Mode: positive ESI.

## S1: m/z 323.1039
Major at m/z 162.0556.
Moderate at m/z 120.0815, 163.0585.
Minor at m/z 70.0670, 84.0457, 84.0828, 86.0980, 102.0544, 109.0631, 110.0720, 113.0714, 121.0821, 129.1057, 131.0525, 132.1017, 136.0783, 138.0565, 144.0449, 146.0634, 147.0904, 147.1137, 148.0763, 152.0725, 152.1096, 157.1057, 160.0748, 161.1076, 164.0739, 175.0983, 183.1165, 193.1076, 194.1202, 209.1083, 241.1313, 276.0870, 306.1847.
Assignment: The ion is C18H15N2O4+. A better scan would help confirm this. (p = 0.92). It comes off at 2.9 min.
Peak formulas, by exact mass: 162.0556 = C9H8NO2+; 120.0815 = C8H10N+

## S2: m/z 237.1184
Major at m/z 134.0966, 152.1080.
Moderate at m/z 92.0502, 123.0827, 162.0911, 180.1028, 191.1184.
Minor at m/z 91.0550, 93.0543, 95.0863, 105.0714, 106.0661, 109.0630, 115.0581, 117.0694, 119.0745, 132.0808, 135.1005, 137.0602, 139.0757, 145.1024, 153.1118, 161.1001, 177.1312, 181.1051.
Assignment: Small ions: 145.1024 C11H13+, 134.0966 C9H12N+, 132.0808 C9H10N+, 106.0661 C7H8N+, 105.0714 C8H9+, 92.0502 C6H6N+. It comes off at 4.6 min.

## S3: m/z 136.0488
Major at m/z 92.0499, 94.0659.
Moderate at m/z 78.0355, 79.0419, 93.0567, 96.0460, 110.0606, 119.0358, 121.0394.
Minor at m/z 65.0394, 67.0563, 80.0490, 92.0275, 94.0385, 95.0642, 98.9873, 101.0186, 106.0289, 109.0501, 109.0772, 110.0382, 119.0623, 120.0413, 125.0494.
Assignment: No confident match or formula. It comes off at 0.3 min.

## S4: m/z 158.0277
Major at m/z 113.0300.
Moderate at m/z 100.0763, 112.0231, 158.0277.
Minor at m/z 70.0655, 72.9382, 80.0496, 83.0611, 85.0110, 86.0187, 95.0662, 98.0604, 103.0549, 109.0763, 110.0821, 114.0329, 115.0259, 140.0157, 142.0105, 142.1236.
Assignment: [M+H]+ of C6H7NO2S, probably Cc1ncsc1CC(=O)O. (p = 0.73). It comes off at 0.7 min.
Peak formulas, by exact mass: 158.0277 = C6H8NO2S+ precursor; 112.0231 = C5H6NS+ (CH2O2 lost); 98.0604 = C5H8NO+ (COS lost)
Structure candidates for C6H7NO2S [M+H]+, most likely first: Cc1ncsc1CC(=O)O: 73%; other: 27%

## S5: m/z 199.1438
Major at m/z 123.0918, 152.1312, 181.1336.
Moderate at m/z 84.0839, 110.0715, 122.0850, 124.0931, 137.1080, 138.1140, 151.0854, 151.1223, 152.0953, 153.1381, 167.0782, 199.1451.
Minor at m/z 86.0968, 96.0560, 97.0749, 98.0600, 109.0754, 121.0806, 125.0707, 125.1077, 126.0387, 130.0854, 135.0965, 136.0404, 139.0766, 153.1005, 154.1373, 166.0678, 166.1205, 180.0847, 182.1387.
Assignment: C10H19N2O2+; most likely C10H18N2O2 as [M+H]+. No structure assigned. Class: Azoles. (p = 0.80). It comes off at 0.5 min.
Peak formulas, by exact mass: 199.1451 = C10H19N2O2+ precursor; 181.1336 = C10H17N2O+ (H2O lost); 152.0953 = C8H12N2O+•; 137.1080 = C8H13N2+ (C2H6O2 lost); 125.1077 = C7H13N2+ (C3H6O2 lost); 125.0707 = C6H9N2O+ (C4H10O lost); 123.0918 = C7H11N2+ (C3H8O2 lost); 122.0850 = C7H10N2+•; 98.0600 = C5H8NO+; 86.0968 = C5H12N+

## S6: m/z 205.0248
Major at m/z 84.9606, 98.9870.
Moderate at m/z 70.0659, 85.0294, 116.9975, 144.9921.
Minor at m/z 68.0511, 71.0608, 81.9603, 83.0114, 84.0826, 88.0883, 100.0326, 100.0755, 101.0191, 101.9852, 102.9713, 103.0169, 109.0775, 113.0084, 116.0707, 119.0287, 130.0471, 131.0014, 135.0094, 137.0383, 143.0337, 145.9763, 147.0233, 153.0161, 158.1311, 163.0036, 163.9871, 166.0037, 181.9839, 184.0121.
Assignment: Likely calcium adduct ion: CaC3H9N4O4+. (p = 0.63). It comes off at 0.3 min.

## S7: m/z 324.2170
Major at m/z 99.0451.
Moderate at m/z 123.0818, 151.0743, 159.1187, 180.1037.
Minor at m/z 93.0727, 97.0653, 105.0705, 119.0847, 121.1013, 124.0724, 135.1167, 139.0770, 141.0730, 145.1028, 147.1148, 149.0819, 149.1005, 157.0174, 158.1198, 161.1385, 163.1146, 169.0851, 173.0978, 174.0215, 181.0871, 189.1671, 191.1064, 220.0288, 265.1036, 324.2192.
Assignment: Tentative composition C18H30NO4+. (p = 0.82). It comes off at 4.7 min.
Peak formulas, by exact mass: 324.2192 = C18H30NO4+ precursor; 191.1064 = C12H15O2+; 181.0871 = C10H13O3+; 180.1037 = C10H14NO2+; 173.0978 = C12H13O+; 159.1187 = C12H15+; 149.0819 = C6H13O4+; 145.1028 = C11H13+; 139.0770 = C8H11O2+; 135.1167 = C10H15+; 123.0818 = C8H11O+; 121.1013 = C9H13+; 105.0705 = C8H9+; 99.0451 = C5H7O2+; 97.0653 = C6H9O+

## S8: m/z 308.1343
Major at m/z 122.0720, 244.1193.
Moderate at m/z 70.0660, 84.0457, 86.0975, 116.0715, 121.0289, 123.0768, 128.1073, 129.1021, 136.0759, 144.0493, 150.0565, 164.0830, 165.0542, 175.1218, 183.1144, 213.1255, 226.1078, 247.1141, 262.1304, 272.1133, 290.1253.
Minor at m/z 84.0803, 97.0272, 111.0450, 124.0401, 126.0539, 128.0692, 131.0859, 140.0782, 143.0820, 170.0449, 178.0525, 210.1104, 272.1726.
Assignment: Neutral losses: H2O to 290.1253, 2 H2O to 272.1133, CH2O2 to 262.1304, CH2O2 + H2O to 244.1193. Small ions: 143.0820 C6H11N2O2+, 116.0715 C5H10NO2+, 111.0450 C6H7O2+, 86.0975 C5H12N+, 84.0803 C5H10N+, 84.0457 C4H6NO+, 70.0660 C4H8N+. Commonly read as 70.0660 (proline immonium), though other structures fit. It comes off at 0.5 min.

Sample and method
Organism or sample type: Mus musculus
Mass spectrometer: maXis
Preparation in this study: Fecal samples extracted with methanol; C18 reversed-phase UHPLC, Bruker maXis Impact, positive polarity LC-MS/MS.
Extract: methanol
Method: C18 RP-UHPLC, positive mode, maXis Impact
Material: feces
Project: SEED Mouse Fecal
